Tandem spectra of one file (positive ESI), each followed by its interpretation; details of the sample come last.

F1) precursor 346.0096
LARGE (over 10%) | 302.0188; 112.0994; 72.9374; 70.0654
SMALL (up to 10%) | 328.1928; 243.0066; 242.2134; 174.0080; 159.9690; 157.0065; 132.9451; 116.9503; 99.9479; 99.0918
Probably not a sample metabolite as such: iron adduct ion, FeC10H14N2O8+. (p = 0.67). tR 6.2 min.

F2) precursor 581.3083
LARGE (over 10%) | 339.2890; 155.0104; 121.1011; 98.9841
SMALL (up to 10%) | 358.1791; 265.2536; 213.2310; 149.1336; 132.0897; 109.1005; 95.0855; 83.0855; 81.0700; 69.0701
Tentatively the lipid LPI 18:1 (C27H51O12P, [M+H-H2O]+). (p = 0.54). tR 6.2 min.
Peaks: 339.2890 = C21H39O3+; 155.0104 = C3H8O5P+; 121.1011 = C9H13+; 109.1005 = C8H13+; 98.9841 = H4O4P+; 95.0855 = C7H11+; 83.0855 = C6H11+; 81.0700 = C6H9+; 69.0701 = C5H9+

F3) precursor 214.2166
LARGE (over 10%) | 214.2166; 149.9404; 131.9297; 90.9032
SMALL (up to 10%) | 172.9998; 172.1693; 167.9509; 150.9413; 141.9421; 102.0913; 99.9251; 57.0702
Likely inorganic or metal-containing ion. (p = 0.80). tR 6.2 min.

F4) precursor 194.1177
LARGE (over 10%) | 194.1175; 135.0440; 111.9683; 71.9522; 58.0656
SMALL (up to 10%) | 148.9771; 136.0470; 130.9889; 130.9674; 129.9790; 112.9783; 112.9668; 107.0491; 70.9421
Likely formula C11H16NO2 ([M]+, ion C11H16NO2+). (p = 0.81). tR 6.3 min.
Structure candidates for C11H16NO2 [M]+, most likely first: (4-carboxyphenyl)methyl-trimethylazanium, C[N+](C)(C)Cc1ccc(C(=O)O)cc1 0.48; (3-carboxyphenyl)methyl-trimethylazanium, C[N+](C)(C)Cc1cccc(C(=O)O)c1 0.03; not listed 0.49
Peaks: 194.1175 = C11H16NO2+ precursor; 135.0440 = C8H7O2+ (loss of C3H9N); 107.0491 = C7H7O+ (loss of C4H9NO); 58.0656 = C3H8N+ (loss of C8H8O2)

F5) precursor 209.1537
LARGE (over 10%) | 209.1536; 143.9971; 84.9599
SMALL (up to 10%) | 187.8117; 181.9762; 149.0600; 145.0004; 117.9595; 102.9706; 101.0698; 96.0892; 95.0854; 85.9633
The ion is C13H21O2+. This scan alone may not settle the call. tR 6.3 min.

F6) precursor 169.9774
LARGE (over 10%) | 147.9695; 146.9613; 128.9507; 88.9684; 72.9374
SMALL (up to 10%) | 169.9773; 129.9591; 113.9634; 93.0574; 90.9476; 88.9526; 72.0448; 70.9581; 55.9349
Likely inorganic or metal-containing ion. (p = 0.80). tR 6.3 min.

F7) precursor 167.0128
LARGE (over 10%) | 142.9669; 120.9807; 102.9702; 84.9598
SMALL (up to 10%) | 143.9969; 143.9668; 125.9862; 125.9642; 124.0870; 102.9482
Likely inorganic or metal-containing ion. (p = 0.80). tR 6.4 min.

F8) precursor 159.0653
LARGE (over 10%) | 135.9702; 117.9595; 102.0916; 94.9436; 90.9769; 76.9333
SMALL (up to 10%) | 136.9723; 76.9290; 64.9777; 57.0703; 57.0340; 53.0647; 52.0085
Likely inorganic or metal-containing ion. (p = 0.80). tR 6.4 min.

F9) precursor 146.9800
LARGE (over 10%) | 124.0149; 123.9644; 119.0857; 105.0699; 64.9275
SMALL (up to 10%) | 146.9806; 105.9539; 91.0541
Likely inorganic or metal-containing ion. This scan alone may not settle the call. (p = 0.78). tR 6.4 min.

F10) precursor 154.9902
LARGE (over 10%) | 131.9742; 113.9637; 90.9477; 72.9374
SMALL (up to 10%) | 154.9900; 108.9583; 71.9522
Likely inorganic or metal-containing ion. (p = 0.80). tR 6.5 min.

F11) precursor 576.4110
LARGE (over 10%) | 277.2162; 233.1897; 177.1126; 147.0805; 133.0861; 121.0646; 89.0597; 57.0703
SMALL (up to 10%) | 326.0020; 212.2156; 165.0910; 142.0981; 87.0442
[M+NH4]+ of C30H54O9; best candidate, uncertain: Anapoe-X-114, CC(C)(C)CC(C)(C)c1ccc(OCCOCCOCCOCCOCCOCCOCCOCCO)cc1. (p = 0.52). tR 6.5 min.
Structure candidates for C30H54O9 [M+NH4]+, most likely first: Anapoe-X-114, CC(C)(C)CC(C)(C)c1ccc(OCCOCCOCCOCCOCCOCCOCCOCCO)cc1 0.52; CCCCCCCCc1ccc(OCCOCCOCCOCCOCCOCCOCCOCCO)cc1 0.11; not listed 0.37
Peaks: 277.2162 = C18H29O2+; 233.1897 = C16H25O+; 177.1126 = C8H17O4+; 165.0910 = C10H13O2+; 147.0805 = C10H11O+; 133.0861 = C6H13O3+; 121.0646 = C8H9O+; 89.0597 = C4H9O2+; 87.0442 = C4H7O2+; 57.0703 = C4H9+

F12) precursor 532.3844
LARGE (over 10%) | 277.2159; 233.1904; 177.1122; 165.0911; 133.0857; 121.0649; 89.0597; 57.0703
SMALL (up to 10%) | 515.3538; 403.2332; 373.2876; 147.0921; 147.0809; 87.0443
[M+NH4]+ of C28H50O8, probably CC(C)(C)CC(C)(C)c1ccc(OCCOCCOCCOCCOCCOCCOCCO)cc1. (p = 0.78). tR 6.5 min.
Structure candidates for C28H50O8 [M+NH4]+, most likely first: CC(C)(C)CC(C)(C)c1ccc(OCCOCCOCCOCCOCCOCCOCCO)cc1 0.78; not listed 0.22
Peaks: 403.2332 = C20H35O8+ from *c1ccc(OCCOCCOCCOCCOCCOCCOCCO)cc1; 277.2159 = C18H29O2+ from *CCOCCOc1ccc(C(C)(C)CC(C)(C)C)cc1; 233.1904 = C16H25O+ from *CCOc1ccc(C(C)(C)CC(C)(C)C)cc1; 165.0911 = C10H13O2+; 147.0809 = C10H11O+; 121.0649 = C8H9O+; 87.0443 = C4H7O2+; 57.0703 = C4H9+ from *C(C)(C)C

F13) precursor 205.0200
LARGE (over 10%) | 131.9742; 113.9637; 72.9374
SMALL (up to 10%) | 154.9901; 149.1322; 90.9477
Likely inorganic or metal-containing ion. (p = 0.80). tR 6.5 min.

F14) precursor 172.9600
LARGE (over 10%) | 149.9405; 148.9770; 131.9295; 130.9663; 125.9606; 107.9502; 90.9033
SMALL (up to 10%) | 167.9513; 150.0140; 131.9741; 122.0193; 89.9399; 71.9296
Likely inorganic or metal-containing ion. (p = 0.80). tR 6.5 min.

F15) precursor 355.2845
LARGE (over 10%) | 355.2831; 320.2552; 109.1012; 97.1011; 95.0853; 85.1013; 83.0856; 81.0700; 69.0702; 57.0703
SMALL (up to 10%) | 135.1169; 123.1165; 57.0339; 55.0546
Best ion formula, uncertain: C21H39O4+. (p = 0.78). tR 6.6 min.
Peaks: 355.2831 = C21H39O4+ precursor; 135.1169 = C10H15+; 123.1165 = C9H15+; 109.1012 = C8H13+; 97.1011 = C7H13+; 95.0853 = C7H11+; 85.1013 = C6H13+; 83.0856 = C6H11+; 81.0700 = C6H9+; 69.0702 = C5H9+; 57.0703 = C4H9+; 57.0339 = C3H5O+; 55.0546 = C4H7+

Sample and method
Sample origin: Homo sapiens
MS platform: Q Exactive
Sampling clock time: 5:20
Clinical group: sleep deprivation
Extract: methanol-water (4:1)
Time: Visit2
Material: blood plasma
Method: C18 positive mode Q Exactive
Title: ONR Primary - Human-Plasma
